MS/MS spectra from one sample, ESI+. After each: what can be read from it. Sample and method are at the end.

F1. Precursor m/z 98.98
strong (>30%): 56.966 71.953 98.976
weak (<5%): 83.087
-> Likely inorganic or metal-containing ion. Observed at 9.2 min.

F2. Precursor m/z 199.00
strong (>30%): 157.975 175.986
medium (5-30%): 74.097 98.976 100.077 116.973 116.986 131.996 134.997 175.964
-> Likely metal adduct ion. Observed at 9.2 min.

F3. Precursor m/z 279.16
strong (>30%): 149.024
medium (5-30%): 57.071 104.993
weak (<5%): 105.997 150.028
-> Unassigned. Observed at 9.2 min.

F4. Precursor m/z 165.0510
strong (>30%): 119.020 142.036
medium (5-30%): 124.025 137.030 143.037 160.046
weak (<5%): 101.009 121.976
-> Likely magnesium adduct ion: MgC6H9N2O2+. Observed at 9.2 min.

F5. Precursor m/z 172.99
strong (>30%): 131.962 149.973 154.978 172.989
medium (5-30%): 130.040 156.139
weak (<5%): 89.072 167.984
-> Likely inorganic or metal-containing ion. Observed at 9.2 min.

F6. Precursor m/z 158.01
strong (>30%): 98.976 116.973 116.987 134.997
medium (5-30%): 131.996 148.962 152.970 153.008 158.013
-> Likely inorganic or metal-containing ion. Observed at 9.3 min.

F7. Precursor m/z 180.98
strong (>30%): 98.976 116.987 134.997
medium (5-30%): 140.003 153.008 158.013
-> Likely calcium adduct ion: CaC4H3N3O3+. Observed at 9.3 min.

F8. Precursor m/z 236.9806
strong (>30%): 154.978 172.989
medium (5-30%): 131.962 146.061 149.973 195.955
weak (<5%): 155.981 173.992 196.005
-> Likely inorganic or metal-containing ion. Observed at 9.3 min.

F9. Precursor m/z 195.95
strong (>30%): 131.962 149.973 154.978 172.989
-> Likely inorganic or metal-containing ion. Observed at 9.3 min.

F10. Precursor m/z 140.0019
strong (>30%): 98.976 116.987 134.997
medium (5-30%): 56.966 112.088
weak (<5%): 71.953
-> Likely inorganic or metal-containing ion. Observed at 9.3 min.

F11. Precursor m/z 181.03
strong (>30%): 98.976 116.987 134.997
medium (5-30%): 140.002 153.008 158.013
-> Likely calcium adduct ion: CaC9H10Na+. Observed at 9.3 min.

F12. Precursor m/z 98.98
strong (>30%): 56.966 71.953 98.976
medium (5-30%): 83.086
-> Likely inorganic or metal-containing ion. Observed at 9.3 min.

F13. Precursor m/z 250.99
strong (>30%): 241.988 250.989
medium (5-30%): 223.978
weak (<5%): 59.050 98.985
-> Likely inorganic or metal-containing ion. Observed at 9.3 min.

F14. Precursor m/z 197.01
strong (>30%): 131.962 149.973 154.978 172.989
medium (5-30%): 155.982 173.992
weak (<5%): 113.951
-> Likely inorganic or metal-containing ion. Observed at 9.3 min.

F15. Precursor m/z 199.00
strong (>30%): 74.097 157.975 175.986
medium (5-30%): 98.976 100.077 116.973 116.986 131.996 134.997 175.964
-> Likely metal adduct ion. Observed at 9.4 min.

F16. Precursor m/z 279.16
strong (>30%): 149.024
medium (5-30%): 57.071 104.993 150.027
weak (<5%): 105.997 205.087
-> No annotation. Observed at 9.4 min.

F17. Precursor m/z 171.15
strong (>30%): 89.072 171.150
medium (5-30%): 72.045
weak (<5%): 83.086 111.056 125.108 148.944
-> Low-mass fragments fit 125.108 C7H13N2+, 83.086 C6H11+. Observed at 9.4 min.

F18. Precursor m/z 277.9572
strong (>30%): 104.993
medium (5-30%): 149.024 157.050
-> Not annotated. Observed at 9.4 min.

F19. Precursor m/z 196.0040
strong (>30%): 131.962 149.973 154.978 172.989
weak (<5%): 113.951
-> Likely inorganic or metal-containing ion. Observed at 9.4 min.

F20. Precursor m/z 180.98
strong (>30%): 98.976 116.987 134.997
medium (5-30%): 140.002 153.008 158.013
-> Likely calcium adduct ion: CaC4H3N3O3+. Observed at 9.5 min.

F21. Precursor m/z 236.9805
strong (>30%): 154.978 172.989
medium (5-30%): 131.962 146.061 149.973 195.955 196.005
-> Likely inorganic or metal-containing ion. Observed at 9.5 min.

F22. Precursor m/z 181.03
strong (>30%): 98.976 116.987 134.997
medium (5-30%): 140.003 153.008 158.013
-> Likely calcium adduct ion: CaC9H10Na+. Observed at 9.5 min.

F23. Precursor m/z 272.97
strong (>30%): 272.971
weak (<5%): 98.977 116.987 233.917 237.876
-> Likely inorganic or metal-containing ion. Observed at 9.5 min.

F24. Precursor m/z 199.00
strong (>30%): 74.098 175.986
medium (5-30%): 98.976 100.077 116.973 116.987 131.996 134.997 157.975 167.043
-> Likely metal adduct ion. Observed at 9.6 min.

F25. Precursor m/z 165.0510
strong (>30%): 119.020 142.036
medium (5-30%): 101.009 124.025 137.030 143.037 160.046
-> Likely magnesium adduct ion: MgC6H9N2O2+. Observed at 9.6 min.

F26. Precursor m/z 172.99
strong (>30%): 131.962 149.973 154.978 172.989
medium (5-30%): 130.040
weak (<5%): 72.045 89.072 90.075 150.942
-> Likely inorganic or metal-containing ion. Observed at 9.6 min.

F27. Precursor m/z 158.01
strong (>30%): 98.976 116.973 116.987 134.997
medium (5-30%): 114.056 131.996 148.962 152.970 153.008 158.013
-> Likely inorganic or metal-containing ion. Observed at 9.6 min.

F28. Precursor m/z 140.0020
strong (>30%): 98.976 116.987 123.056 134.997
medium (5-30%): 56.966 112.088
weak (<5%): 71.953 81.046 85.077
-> Likely inorganic or metal-containing ion. Observed at 9.7 min.

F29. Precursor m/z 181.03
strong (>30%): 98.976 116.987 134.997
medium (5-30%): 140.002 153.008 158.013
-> Likely calcium adduct ion: CaC9H10Na+. Observed at 9.7 min.

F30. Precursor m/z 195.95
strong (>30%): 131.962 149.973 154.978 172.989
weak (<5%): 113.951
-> Likely inorganic or metal-containing ion. Observed at 9.7 min.

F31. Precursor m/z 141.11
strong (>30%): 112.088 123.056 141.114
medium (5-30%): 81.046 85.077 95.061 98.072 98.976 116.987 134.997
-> Unassigned. Observed at 9.7 min.

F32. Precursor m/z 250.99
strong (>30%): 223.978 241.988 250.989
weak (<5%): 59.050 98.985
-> Likely inorganic or metal-containing ion. Observed at 9.7 min.

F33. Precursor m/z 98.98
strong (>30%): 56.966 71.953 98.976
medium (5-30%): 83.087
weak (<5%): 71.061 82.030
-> Likely inorganic or metal-containing ion. Observed at 9.7 min.

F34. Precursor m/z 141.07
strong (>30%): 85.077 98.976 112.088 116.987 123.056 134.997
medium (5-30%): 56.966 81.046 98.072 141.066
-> No annotation. Observed at 9.7 min.

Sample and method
Organism or sample type: Avena barbata
Acquired on: Q Exactive
Preparation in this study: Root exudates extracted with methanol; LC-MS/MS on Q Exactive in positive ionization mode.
Setting: hydroponic culture
Method: positive mode, MS/MS, Q Exactive
Extract: methanol
Material: root exudate
Time: 12 weeks
Project: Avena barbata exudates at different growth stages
Keywords: Plant exudates, LCMS, Avena
